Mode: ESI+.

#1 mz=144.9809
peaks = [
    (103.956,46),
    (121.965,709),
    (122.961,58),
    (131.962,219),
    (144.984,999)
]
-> Likely inorganic or metal-containing ion. Estimated probability 0.80. Observed at 503 s.

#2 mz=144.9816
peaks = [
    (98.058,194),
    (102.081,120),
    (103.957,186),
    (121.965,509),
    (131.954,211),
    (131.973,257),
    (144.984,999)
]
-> Tentative composition C5H2N2NaS+. This scan alone may not settle the call. Much of the strong signal is not assigned to this ion. Observed at 504 s.

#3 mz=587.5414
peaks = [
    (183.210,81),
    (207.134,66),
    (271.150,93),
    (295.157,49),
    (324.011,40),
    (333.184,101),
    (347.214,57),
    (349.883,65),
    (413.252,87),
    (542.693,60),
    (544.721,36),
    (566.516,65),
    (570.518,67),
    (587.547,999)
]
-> Tentative composition C36H72N2NaO2+. This ion alone may not settle the call. Observed at 506 s.

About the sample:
Mass spectrometer: maXis
This injection: run type: blank
Title: skin swabs
